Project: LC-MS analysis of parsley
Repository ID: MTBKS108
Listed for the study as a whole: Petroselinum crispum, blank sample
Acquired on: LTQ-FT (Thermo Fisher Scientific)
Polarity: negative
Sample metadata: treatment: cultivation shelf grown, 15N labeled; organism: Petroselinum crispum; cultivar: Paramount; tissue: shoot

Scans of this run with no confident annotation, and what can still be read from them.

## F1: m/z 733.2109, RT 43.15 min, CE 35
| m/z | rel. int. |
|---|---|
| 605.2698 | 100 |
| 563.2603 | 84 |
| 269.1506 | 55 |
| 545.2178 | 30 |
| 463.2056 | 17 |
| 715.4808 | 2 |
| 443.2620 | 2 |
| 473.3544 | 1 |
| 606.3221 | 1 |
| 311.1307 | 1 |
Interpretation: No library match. Formula candidates: C34H41N2O12S2-, score 0.09.

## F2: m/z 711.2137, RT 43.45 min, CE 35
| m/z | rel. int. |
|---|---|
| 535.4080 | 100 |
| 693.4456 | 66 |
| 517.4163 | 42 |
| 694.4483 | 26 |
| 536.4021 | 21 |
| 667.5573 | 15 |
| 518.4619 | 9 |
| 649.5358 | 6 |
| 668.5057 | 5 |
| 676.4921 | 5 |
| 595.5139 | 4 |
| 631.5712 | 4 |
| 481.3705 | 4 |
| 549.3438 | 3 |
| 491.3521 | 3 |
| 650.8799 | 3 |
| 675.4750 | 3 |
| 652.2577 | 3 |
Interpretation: Ion formula probably C32H39O18-. Much of the strong signal is not assigned to this ion.

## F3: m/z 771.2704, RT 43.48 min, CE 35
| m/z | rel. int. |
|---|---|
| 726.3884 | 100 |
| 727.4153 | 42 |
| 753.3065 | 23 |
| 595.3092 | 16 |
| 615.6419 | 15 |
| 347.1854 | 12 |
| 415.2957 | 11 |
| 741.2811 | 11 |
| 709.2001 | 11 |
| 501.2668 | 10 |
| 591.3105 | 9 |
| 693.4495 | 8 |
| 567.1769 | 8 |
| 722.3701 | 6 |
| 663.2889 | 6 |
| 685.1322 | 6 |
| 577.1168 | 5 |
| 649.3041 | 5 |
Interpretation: Ion formula probably C35H47O19-. Much of the strong signal is not assigned to this ion.

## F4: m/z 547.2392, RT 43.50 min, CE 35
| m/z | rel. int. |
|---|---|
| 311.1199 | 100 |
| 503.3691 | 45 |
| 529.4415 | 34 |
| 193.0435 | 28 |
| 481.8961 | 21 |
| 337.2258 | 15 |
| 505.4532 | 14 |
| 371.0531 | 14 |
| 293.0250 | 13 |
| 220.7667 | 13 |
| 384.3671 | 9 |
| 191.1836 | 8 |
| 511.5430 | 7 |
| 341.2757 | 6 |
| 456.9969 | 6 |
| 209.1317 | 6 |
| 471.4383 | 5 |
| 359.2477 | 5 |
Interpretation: Ion formula probably C25H39O13-. A better scan would help confirm this. Much of the strong signal is not assigned to this ion.

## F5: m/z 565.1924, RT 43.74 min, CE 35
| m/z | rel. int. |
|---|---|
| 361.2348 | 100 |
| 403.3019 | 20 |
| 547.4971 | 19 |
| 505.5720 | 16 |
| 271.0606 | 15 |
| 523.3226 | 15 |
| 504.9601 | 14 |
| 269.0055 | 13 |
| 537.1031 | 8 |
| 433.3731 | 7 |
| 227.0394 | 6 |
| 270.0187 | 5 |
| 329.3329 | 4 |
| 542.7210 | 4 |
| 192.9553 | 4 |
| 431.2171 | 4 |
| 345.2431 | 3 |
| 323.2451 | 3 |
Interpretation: Ion formula probably C27H33O13-. A better scan would help confirm this. Much of the strong signal is not assigned to this ion.

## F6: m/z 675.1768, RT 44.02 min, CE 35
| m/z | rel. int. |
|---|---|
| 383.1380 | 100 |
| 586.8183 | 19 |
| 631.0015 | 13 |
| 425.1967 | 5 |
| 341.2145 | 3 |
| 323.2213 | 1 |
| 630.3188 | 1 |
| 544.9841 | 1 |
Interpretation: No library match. Formula candidates: C22H36N4O18P-, score 0.18.

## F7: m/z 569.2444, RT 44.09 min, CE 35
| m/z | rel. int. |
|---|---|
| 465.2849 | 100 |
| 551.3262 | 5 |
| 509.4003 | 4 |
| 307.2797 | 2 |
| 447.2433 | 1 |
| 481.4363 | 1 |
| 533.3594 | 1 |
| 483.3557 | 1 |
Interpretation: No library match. Formula candidates: C28H43O8P2-, score 0.78; C28H41O10S-, score 0.09. The first would be C28H44O8P2 as [M-H]-.

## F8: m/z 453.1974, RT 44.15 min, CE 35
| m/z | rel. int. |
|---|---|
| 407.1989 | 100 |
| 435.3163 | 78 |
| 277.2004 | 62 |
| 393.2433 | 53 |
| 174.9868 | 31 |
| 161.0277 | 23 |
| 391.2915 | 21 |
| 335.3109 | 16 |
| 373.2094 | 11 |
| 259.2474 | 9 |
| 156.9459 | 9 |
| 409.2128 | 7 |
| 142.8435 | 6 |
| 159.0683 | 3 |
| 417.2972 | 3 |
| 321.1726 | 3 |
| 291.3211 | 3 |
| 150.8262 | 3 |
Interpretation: Ion formula probably C19H33O12-. Much of the strong signal is not assigned to this ion.

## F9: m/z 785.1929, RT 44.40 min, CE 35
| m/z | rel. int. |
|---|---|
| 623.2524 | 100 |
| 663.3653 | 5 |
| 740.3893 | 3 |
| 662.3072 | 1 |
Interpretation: Ion formula C37H37O19-; adduct and structure open. A better scan would help confirm this. Much of the strong signal is not assigned to this ion.

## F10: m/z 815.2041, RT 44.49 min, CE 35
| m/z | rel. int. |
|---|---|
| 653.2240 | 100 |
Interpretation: Ion formula C38H39O20-; adduct and structure open. A better scan would help confirm this.
Assigned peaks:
m/z 653.2240 C34H37O13- loss of C4H2O7

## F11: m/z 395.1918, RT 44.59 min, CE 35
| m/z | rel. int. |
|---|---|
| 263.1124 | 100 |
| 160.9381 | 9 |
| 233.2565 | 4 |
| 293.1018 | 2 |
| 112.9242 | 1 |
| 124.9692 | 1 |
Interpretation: Ion formula probably C17H31O10-. A better scan would help confirm this.

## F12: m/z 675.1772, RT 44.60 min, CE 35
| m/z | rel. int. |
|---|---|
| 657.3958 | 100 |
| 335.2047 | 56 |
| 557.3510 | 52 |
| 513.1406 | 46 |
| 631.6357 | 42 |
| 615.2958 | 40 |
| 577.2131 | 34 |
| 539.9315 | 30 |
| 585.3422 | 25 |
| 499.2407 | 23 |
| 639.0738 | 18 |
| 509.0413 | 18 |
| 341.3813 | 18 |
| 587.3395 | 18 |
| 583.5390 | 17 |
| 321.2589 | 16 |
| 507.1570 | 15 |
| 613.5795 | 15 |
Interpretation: Ion formula probably C28H35O19-. Another ion of the same compound would help confirm this. Much of the strong signal is not assigned to this ion.

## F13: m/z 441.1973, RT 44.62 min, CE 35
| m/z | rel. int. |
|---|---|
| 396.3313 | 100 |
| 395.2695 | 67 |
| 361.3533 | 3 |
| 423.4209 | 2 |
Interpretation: Ion formula probably C18H33O12-. Another ion of the same compound would help confirm this. Much of the strong signal is not assigned to this ion.

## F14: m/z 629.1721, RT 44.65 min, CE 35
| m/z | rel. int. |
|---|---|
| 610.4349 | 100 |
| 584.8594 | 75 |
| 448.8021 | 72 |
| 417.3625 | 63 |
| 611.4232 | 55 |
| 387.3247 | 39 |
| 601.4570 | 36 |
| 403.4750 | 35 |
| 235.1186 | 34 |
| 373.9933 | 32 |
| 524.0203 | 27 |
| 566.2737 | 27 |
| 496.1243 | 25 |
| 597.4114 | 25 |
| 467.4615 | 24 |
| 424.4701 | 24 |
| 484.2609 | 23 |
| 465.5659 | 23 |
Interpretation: Ion formula probably C27H33O17-. Much of the strong signal is not assigned to this ion.

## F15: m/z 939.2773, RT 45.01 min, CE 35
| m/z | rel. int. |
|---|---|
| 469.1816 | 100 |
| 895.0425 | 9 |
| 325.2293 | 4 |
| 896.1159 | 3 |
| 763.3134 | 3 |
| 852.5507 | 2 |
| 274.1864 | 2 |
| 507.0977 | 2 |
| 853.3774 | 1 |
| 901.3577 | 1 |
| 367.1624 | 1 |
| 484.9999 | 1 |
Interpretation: Ion formula probably C42H51O24-. A better scan would help confirm this.
Assigned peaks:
m/z 469.1816 C33H25O3-

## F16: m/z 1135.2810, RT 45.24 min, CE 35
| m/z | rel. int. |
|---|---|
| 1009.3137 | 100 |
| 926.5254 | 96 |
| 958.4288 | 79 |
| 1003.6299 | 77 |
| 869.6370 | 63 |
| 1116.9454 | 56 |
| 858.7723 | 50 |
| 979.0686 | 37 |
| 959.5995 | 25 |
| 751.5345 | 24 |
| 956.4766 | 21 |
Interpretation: Ion formula probably C50H55O30-. A better scan would help confirm this. Much of the strong signal is not assigned to this ion.

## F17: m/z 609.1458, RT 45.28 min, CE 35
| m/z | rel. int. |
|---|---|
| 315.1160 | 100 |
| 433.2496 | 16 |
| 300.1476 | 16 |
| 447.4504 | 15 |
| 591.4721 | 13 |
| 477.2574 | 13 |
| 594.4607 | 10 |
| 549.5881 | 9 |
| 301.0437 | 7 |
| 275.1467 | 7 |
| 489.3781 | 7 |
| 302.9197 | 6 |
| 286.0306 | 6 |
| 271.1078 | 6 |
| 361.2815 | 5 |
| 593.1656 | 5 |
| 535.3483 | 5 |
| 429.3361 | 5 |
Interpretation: Ion formula probably C27H29O16-. A better scan would help confirm this.

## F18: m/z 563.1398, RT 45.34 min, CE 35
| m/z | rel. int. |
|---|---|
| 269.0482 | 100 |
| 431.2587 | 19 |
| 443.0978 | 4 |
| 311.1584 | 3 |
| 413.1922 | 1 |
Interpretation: Ion formula C26H27O14-; adduct and structure open. A better scan would help confirm this.

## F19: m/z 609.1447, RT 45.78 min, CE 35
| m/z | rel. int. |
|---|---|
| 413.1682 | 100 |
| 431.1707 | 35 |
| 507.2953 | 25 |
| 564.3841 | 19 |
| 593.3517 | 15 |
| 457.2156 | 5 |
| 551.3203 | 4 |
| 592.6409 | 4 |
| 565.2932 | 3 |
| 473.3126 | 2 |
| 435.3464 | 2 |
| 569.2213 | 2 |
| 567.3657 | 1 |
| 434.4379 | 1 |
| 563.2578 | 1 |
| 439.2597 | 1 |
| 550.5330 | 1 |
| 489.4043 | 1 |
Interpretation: Ion formula probably C27H29O16-. A better scan would help confirm this. Much of the strong signal is not assigned to this ion.

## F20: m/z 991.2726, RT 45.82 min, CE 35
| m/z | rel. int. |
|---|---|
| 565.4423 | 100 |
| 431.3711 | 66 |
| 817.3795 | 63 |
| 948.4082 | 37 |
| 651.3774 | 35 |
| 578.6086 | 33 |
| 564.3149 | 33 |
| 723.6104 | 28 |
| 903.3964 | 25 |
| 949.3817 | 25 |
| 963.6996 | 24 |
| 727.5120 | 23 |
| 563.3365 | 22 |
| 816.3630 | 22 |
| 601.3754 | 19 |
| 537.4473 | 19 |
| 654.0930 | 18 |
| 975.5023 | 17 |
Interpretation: Ion formula probably C45H51O25-. A better scan would help confirm this. Much of the strong signal is not assigned to this ion.

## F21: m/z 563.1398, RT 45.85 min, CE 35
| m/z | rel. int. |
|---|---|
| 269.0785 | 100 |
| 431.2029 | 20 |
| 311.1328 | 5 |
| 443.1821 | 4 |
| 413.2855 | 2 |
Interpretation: Ion formula probably C26H27O14-. Another ion of the same compound would help confirm this. Much of the strong signal is not assigned to this ion.

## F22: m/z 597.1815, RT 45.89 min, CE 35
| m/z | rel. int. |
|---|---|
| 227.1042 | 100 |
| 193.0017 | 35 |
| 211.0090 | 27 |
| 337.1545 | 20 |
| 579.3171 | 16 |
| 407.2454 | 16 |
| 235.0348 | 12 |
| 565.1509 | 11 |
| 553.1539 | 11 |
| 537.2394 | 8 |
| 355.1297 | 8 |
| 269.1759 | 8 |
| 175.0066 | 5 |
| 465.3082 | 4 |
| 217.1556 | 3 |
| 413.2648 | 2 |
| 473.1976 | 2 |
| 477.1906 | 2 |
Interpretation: Ion formula probably C27H33O15-. A better scan would help confirm this. Much of the strong signal is not assigned to this ion.

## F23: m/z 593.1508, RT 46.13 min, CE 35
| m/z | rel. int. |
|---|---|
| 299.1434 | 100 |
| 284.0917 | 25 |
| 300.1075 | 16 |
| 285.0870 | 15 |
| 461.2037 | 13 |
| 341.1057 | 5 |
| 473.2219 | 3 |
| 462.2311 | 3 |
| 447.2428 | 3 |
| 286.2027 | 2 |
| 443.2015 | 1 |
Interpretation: Ion formula probably C27H29O15-. A better scan would help confirm this.
Assigned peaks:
m/z 299.1434 C22H19O-

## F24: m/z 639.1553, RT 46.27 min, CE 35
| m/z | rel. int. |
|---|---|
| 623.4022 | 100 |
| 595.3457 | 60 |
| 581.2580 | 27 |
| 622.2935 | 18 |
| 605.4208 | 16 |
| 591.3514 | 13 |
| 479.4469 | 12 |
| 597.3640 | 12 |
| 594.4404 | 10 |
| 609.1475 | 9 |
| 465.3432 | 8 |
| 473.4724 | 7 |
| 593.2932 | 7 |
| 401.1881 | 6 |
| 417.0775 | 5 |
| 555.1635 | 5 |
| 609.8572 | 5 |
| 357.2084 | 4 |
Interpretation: Ion formula probably C28H31O17-. Much of the strong signal is not assigned to this ion.

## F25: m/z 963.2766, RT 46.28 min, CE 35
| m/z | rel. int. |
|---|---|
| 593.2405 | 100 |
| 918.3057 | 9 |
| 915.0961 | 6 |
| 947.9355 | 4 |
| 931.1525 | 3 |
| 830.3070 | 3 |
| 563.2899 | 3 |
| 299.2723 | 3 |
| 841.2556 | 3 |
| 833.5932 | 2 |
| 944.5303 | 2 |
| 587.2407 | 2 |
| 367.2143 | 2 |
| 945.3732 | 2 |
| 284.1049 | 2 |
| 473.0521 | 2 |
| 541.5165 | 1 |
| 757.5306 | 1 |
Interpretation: Ion formula probably C44H51O24-.
Assigned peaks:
m/z 593.2405 C33H37O10-
